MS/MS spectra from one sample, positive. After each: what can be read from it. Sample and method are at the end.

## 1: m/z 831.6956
831.6979;263 C47H96N2O7P+ (precursor)
828.5587;105
815.5585;80
813.6976;76
800.5168;70
733.5225;80
712.5223;88
690.6525;171 C41H89NO4P+
689.6536;245
687.6082;90
656.8322;101
653.1591;117
589.8709;80
534.4614;84 C30H65NO4P+
521.9166;76
520.2831;92
519.2531;99
497.3006;90
482.2644;82
398.1588;109
377.2556;127
373.1396;72
362.9614;111
353.3311;90
337.2642;101
308.0914;101
256.9532;109
242.8670;72
186.0858;115
184.0732;999 C5H15NO4P+
176.0287;95
140.8270;84
111.1183;127
109.1033;99
86.1005;160
82.0552;103
Ion formula probably C47H96N2O7P+. Retention time: 8.2 min.

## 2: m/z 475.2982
457.3500;42
419.2431;49
404.1987;41
401.1870;43
365.1762;81
364.1731;96
363.1725;367 C20H28O4P+
316.3878;52
310.2935;43
308.1149;181
307.1099;800 C16H20O4P+
285.1946;56
270.0530;43
254.8450;43
253.8030;57
252.0500;174
251.0916;58
251.0469;999 C12H12O4P+
245.1088;48
235.0683;49
233.1643;42
189.0495;49
175.0148;44 C6H8O4P+
171.1080;57
164.9319;45
158.9997;41
150.0238;47
147.1198;127
136.0743;44
120.8636;50
86.0866;62
[M+H]+ of C28H43O4P; best candidate, uncertain: bis(2,4-ditert-butylphenyl) hydrogen phosphate, CC(C)(C)c1ccc(OP(=O)(O)Oc2ccc(C(C)(C)C)cc2C(C)(C)C)c(C(C)(C)C)c1. Retention time: 8.3 min.
Candidates for C28H43O4P [M+H]+, with the chance of each: 0.66 bis(2,4-ditert-butylphenyl) hydrogen phosphate, CC(C)(C)c1ccc(OP(=O)(O)Oc2ccc(C(C)(C)C)cc2C(C)(C)C)c(C(C)(C)C)c1; 0.34 other

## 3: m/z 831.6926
831.6904;83 C47H96N2O7P+ (precursor)
829.7597;58
814.6722;46 C47H93NO7P+ (NH3 lost)
812.1720;60
779.2921;44
708.4522;42
691.6514;47
690.6547;47 C41H89NO4P+
689.6464;164
687.6316;51
647.6022;57 C42H79O4+
622.0256;60
598.2228;56
584.4274;49
577.3177;52
497.2689;52
472.7813;47
469.0027;47
465.3506;49
425.3985;52
362.8966;55
358.7695;57
315.1829;51
308.2899;46
297.0920;45
265.2559;58
256.9599;56
196.8605;68
185.0780;115
184.0737;999 C5H15NO4P+
164.9343;68
161.0842;43
129.0733;47
97.0967;66
94.0458;64
80.9496;47
A weak lead: SM 42:0;O4, C47H97N2O8P, [M+H-H2O]+. Retention time: 8.5 min.

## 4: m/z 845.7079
845.7040;145 C48H98N2O7P+ (precursor)
843.7585;127
736.9985;91
663.6383;98
661.7059;104
661.6112;104
622.8044;118
620.5741;98 C36H79NO4P+
606.5659;139
580.6135;104
554.2687;91
548.5599;100
541.4783;111
523.7161;109
519.2675;86
519.1135;109
509.2333;91
493.8353;95
480.7025;107
397.3576;107
371.1567;95
363.1960;123
352.3116;89
339.2821;107
339.2271;111
332.1327;107
276.8736;89
258.8173;100
254.1345;118
244.0920;104
186.0766;102
185.0889;139
184.0720;999 C5H15NO4P+
145.0883;100
125.0003;164 C2H6O4P+
116.0756;216
A weak lead: PC O-40:2, C48H94NO7P, [M+NH4]+. Retention time: 8.6 min.

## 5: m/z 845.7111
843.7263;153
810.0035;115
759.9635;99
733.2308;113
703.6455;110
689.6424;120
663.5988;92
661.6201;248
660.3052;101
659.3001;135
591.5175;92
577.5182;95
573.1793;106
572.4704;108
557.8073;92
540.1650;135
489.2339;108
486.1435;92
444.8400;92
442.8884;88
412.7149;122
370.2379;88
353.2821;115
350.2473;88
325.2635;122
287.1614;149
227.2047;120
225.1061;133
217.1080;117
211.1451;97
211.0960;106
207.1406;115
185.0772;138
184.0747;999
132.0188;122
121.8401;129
A weak lead: PC O-40:2, C48H94NO7P, [M+NH4]+. Retention time: 8.7 min.

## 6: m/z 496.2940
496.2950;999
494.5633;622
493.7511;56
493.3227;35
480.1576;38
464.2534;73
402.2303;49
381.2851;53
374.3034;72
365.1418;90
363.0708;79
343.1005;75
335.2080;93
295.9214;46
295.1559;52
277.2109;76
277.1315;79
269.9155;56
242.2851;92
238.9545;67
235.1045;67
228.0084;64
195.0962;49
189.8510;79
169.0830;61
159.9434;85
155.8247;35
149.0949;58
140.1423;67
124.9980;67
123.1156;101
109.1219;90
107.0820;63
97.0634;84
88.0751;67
Small ions: 140.1423 C9H18N+, 88.0751 C4H10NO+. No formula scored well. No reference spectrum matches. Retention time: 9.1 min.

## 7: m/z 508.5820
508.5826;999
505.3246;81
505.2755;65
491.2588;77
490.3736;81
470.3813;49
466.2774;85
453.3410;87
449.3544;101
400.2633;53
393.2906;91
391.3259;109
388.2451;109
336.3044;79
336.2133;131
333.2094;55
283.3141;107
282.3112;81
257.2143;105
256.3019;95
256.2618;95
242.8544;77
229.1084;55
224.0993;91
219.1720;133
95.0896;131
Ion formula probably C35H74N+. Retention time: 9.6 min.

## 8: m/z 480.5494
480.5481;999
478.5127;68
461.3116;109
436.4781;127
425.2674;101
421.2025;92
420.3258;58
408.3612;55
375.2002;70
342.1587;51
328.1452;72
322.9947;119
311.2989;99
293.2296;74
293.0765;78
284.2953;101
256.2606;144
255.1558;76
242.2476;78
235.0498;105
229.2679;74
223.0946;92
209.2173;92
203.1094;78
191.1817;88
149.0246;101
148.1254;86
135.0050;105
Ion formula probably C33H70N+. A better scan would help confirm this. Retention time: 9.9 min.

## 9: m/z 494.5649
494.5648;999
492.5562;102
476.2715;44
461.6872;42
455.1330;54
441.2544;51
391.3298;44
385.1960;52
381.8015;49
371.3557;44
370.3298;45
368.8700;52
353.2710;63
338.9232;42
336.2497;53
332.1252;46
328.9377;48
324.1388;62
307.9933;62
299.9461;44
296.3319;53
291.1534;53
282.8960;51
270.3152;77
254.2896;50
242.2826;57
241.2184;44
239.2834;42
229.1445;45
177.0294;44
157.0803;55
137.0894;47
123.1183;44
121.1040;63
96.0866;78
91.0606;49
Ion formula probably C34H72N+. Retention time: 9.9 min.

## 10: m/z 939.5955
939.5947;999 C56H84NaO10+ (precursor)
937.5776;172
907.4965;118
893.5203;132
884.7537;118
844.5360;113
790.3637;113
749.4251;123
733.4309;123
694.5433;120
694.3704;189
661.4150;116 C41H57O7+
650.4540;137
647.3298;137
640.3038;111
639.3467;135 C35H52NaO9+
638.3047;220
636.5770;128
601.3733;139
584.3896;149
584.2454;154
576.5258;142
564.2443;123
563.2814;113
528.3152;109
527.2985;158
483.7060;118
472.2735;116
441.1797;116
436.2874;109
432.8438;132
419.0393;118
416.1754;118
415.1677;144
359.2293;151
115.0734;128
[M+Na]+ of C56H84O10; best candidate, uncertain: CC(C)(C)c1cc(CCC(=O)OCC(CO)(COC(=O)CCc2cc(C(C)(C)C)c(O)c(C(C)(C)C)c2)COC(=O)CCc2cc(C(C)(C)C)c(O)c(C(C)(C)C)c2)cc(C(C)(C)C)c1O. This ion alone may not settle the call. Retention time: 10.1 min.

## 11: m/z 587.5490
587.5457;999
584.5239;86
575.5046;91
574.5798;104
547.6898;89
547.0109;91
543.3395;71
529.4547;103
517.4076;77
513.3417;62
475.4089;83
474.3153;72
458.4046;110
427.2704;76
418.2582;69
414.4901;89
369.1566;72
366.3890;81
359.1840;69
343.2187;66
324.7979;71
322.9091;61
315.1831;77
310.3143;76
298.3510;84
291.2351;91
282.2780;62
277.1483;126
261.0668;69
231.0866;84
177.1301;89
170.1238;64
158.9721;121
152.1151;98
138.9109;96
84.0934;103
The ion is C36H72N2NaO2+. This ion alone may not settle the call. Retention time: 10.2 min.

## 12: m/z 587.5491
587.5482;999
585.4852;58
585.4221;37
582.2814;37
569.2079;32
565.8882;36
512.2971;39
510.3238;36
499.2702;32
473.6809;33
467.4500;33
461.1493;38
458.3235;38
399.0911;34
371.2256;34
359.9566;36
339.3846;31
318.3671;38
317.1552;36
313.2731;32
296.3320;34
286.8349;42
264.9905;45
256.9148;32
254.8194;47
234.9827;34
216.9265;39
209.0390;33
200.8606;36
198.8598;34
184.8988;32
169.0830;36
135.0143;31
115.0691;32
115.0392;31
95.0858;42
The ion is C36H72N2NaO2+. This ion alone may not settle the call. Retention time: 10.4 min.

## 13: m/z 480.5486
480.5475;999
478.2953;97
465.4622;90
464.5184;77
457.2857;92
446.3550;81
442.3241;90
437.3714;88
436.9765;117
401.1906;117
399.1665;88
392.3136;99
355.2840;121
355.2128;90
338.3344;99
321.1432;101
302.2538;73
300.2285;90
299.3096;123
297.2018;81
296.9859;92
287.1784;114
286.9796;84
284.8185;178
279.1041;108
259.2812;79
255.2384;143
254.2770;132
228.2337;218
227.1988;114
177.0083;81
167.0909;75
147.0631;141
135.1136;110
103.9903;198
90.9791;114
Ion formula probably C33H70N+. A better scan would help confirm this. Some main peaks are unassigned, so the spectrum may be mixed. Retention time: 10.4 min.

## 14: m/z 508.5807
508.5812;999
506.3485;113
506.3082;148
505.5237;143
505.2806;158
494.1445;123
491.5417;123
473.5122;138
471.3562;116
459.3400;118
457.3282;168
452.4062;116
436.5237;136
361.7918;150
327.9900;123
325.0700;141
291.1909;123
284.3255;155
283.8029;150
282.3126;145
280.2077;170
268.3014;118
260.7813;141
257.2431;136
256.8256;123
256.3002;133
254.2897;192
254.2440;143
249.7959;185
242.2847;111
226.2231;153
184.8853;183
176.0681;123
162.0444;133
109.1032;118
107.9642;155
Ion formula probably C35H74N+. A better scan would help confirm this. Some main peaks are unassigned, so the spectrum may be mixed. Retention time: 10.4 min.

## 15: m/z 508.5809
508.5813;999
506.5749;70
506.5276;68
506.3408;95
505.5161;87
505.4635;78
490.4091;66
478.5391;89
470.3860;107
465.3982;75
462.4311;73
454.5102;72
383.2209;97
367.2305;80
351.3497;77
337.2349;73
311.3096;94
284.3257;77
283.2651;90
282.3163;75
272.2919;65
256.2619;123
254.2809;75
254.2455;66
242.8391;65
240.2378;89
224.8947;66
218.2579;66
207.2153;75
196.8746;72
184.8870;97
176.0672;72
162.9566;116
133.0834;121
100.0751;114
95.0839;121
Ion formula probably C35H74N+. A better scan would help confirm this. Retention time: 10.4 min.

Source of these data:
Source given for the study: Homo sapiens
Instrument: maXis
Preparation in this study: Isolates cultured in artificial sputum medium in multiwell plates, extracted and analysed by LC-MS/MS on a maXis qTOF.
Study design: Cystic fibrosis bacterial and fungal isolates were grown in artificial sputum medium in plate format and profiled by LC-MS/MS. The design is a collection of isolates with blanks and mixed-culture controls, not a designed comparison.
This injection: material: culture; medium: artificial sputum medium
Project: CF Strains ASM Media
